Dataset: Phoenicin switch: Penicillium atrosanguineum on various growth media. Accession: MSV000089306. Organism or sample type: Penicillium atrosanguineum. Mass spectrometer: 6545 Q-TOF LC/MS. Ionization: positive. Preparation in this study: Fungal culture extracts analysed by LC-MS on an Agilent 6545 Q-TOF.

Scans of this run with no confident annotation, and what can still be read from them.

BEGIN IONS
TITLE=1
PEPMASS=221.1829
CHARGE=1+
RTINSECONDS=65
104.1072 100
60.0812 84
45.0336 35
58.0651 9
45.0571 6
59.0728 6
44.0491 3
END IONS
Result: Unassigned.

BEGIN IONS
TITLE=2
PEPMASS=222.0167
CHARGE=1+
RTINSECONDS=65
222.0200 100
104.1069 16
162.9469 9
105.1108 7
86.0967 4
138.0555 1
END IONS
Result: Fragments with one fitting formula: 138.0555 C7H8NO2+.

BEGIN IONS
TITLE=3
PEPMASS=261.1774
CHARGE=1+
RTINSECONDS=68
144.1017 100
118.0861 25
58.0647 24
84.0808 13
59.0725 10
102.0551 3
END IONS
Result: Fragments with one fitting formula: 58.0647 C3H8N+.

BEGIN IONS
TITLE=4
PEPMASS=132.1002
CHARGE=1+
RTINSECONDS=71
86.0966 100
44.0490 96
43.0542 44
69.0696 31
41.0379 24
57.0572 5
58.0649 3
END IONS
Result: Losses from the precursor: C3H9NO2 to 41.0379. Fragments with one fitting formula: 86.0966 C5H12N+, 69.0696 C5H9+, 44.0490 C2H6N+, 43.0542 C3H7+, 41.0379 C3H5+. Commonly read as 86.0966 (leucine or isoleucine immonium), though other structures fit.

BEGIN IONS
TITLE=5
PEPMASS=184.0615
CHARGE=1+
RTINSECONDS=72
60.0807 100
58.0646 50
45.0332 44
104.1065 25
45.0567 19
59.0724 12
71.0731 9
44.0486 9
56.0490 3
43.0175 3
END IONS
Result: Fragments with one fitting formula: 104.1065 C5H14NO+, 58.0646 C3H8N+, 45.0332 C2H5O+, 44.0486 C2H6N+. Commonly read as 104.1065 (choline), though other structures fit.

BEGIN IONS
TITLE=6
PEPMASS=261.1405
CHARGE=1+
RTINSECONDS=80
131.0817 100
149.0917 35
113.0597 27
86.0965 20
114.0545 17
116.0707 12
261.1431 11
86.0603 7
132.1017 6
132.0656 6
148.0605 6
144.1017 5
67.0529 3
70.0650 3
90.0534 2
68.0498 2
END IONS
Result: Fragments with one fitting formula: 149.0917 C5H13N2O3+, 86.0965 C5H12N+. Commonly read as 86.0965 (leucine or isoleucine immonium), though other structures fit.

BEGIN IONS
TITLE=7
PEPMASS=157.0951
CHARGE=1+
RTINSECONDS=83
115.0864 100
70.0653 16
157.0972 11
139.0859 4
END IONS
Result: Ion C7H13N2O2+, likely [M+H]+ of C7H12N2O2; structure open. Confidence 0.84.
Annotated peaks: 70.0653: C4H8N+ loss of C3H5NO2 | 115.0864: C5H11N2O+ loss of C2H2O | 139.0859: C7H11N2O+ loss of H2O | 157.0972: C7H13N2O2+ (precursor)

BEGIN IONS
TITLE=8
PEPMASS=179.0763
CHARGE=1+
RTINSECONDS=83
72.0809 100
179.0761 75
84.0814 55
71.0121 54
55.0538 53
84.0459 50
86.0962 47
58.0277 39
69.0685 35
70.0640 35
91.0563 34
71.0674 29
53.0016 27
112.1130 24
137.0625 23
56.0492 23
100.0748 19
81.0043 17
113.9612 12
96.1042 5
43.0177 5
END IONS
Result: Fragments with one fitting formula: 70.0640 C4H8N+, 58.0277 C2H4NO+. Commonly read as 70.0640 (proline immonium), though other structures fit.

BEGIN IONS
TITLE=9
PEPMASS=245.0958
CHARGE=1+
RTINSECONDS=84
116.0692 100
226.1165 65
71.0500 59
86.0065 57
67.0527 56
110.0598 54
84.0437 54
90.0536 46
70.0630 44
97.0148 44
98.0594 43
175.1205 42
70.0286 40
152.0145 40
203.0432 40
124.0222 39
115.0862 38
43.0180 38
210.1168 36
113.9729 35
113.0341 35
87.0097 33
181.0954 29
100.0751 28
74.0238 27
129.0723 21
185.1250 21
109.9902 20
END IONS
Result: Fragments with one fitting formula: 115.0862 C5H11N2O+, 113.0341 C4H5N2O2+, 84.0437 C4H6NO+, 74.0238 C2H4NO2+, 71.0500 C4H7O+, 70.0286 C3H4NO+, 43.0180 C2H3O+. Commonly read as 84.0437 (glutamate or glutamine fragment), though other structures fit.

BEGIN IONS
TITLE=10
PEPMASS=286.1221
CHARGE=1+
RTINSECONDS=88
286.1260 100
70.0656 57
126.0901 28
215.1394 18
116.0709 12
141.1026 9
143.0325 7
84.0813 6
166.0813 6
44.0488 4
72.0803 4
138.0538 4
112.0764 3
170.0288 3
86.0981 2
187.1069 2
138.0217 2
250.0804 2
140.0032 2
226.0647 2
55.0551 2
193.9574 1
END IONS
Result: Fragments with one fitting formula: 141.1026 C7H13N2O+, 116.0709 C5H10NO2+, 84.0813 C5H10N+, 72.0803 C4H10N+, 70.0656 C4H8N+, 44.0488 C2H6N+. Commonly read as 70.0656 (proline immonium), though other structures fit.

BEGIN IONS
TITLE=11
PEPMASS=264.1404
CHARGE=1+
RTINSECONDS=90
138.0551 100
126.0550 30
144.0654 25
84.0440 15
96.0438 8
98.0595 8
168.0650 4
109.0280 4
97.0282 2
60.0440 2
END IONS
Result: Fragments with one fitting formula: 84.0440 C4H6NO+.

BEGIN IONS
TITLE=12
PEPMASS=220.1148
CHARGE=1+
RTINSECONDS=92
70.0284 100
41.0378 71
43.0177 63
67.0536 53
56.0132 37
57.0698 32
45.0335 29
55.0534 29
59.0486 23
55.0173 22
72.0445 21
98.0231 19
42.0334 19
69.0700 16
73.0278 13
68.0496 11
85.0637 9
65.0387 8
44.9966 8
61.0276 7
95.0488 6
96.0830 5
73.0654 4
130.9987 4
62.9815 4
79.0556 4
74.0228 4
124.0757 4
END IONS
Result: Fragments with one fitting formula: 69.0700 C5H9+, 68.0496 C4H6N+, 67.0536 C5H7+, 65.0387 C5H5+, 57.0698 C4H9+, 55.0534 C4H7+, 42.0334 C2H4N+, 41.0378 C3H5+.

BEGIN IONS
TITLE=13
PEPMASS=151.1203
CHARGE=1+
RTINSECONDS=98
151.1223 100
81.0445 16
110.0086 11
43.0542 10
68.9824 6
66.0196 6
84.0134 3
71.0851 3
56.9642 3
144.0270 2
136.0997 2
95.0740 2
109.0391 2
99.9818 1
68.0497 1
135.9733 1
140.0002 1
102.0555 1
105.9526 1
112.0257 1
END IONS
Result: Fragments with one fitting formula: 71.0851 C5H11+, 43.0542 C3H7+.

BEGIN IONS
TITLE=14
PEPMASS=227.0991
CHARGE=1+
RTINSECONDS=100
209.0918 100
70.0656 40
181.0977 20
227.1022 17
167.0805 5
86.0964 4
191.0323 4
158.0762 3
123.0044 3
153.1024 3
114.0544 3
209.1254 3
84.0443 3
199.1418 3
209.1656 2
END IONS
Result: Ion C10H15N2O4+, likely [M+H]+ of C10H14N2O4; structure open. Confidence 0.88.
Possible structures for C10H14N2O4 [M+H]+ (probability): 0.19 PyroGlu-Pro, O=C1CCC(C(=O)N2CCCC2C(=O)O)N1 | 0.81 other
Annotated peaks: 70.0656: C4H8N+ | 86.0964: C5H12N+ | 167.0805: C8H11N2O2+ loss of C2H4O2 | 181.0977: C9H13N2O2+ loss of CH2O2 | 209.0918: C10H13N2O3+ loss of H2O | 227.1022: C10H15N2O4+ (precursor)

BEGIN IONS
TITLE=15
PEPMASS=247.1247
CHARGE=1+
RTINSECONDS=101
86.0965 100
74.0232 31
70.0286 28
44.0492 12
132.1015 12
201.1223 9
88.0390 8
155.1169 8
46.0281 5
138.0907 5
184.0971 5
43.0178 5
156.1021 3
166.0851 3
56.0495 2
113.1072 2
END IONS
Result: Fragments with one fitting formula: 86.0965 C5H12N+, 44.0492 C2H6N+. Commonly read as 86.0965 (leucine or isoleucine immonium), though other structures fit.
